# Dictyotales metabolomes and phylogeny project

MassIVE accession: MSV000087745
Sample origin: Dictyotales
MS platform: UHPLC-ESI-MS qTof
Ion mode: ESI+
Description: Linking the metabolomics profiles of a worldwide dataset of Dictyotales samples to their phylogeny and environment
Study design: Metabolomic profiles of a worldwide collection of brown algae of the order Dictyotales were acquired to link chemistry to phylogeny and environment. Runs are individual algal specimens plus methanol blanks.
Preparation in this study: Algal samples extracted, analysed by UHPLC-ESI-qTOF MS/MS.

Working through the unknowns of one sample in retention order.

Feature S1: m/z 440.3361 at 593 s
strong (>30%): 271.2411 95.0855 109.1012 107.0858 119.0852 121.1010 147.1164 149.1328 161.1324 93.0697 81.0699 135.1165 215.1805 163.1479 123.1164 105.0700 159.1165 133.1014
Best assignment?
Candidate ion formulas, none certain: C25H46NO5+ 0.83. Fragments with one fitting formula: 109.1012 C8H13+, 107.0858 C8H11+, 95.0855 C7H11+.

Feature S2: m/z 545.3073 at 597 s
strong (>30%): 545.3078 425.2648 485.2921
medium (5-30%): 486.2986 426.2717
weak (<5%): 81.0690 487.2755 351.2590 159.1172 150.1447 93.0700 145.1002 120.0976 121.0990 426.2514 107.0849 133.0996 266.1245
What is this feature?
Best ion formula, uncertain: C29H46NaO8+.
Ranked candidates for C29H46O8 [M+Na]+: COC(=O)CCC(C)C1CCC2C3C(O)C(O)C4CC(OC(C)=O)CCC4(C)C3CC(OC(C)=O)C12C, p=0.14 | COCOC1CCC2(C)C(C1)CC(OC(C)=O)C1C2CC(OC(C)=O)C2(C)C1CCC2C1(C)OCCO1, p=0.06 | COC(=O)CCC(C)C1CCC2C3C(OC(C)=O)CC4CC(O)CC(O)C4(C)C3CC(OC(C)=O)C12C, p=0.05 | COC(=O)CCC(C)C1(O)CCC2C3C(OC(C)=O)CC4(O)CC(OC(C)=O)CCC4(C)C3CCC21C, p=0.04 | not listed, p=0.71

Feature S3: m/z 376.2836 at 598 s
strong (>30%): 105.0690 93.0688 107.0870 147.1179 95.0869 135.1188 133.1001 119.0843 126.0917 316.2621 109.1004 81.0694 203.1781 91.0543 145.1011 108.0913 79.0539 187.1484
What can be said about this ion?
Mass differences fit C2H4O2 to 316.2621. Fragments with one fitting formula: 126.0917 C7H12NO+, 109.1004 C8H13+, 105.0690 C8H9+.

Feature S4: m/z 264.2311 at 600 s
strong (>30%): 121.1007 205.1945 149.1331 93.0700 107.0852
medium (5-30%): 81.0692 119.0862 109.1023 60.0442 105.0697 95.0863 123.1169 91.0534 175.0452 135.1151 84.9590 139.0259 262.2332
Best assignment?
Likely formula C17H29NO ([M+H]+, ion C17H30NO+). Likely class: Prenol lipids.
Ranked candidates for C17H29NO [M+H]+: CC(=O)NC12CCCC(C)(CCC3C1CC3(C)C)C2, p=0.06 | CC(=O)NC1CC(C)(C)C2CCC3(C)CCCC12C3, p=0.04 | not listed, p=0.90

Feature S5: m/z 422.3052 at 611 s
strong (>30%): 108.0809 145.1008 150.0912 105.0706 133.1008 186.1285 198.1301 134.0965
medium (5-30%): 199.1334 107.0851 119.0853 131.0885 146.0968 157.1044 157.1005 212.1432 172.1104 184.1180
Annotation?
Fragments with one fitting formula: 145.1008 C11H13+, 108.0809 C7H10N+, 105.0706 C8H9+.

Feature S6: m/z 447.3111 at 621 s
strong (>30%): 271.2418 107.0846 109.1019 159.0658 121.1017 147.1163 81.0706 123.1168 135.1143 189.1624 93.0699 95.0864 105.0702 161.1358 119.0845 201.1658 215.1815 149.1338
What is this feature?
Fragments with one fitting formula: 147.1163 C11H15+, 121.1017 C9H13+, 109.1019 C8H13+.

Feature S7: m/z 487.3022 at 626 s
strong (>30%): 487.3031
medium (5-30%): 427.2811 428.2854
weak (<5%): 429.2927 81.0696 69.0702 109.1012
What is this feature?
Likely formula C27H44O6 ([M+Na]+, ion C27H44NaO6+). Likely class: Prenol lipids. Another ion of the same compound would help confirm this.

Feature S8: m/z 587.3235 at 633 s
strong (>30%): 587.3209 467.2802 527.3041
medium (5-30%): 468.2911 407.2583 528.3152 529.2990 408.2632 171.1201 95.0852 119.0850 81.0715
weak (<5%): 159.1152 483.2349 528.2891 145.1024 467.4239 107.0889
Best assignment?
Mass differences fit C2H4O2 to 527.3041. Fragments with one fitting formula: 119.0850 C9H11+, 95.0852 C7H11+.
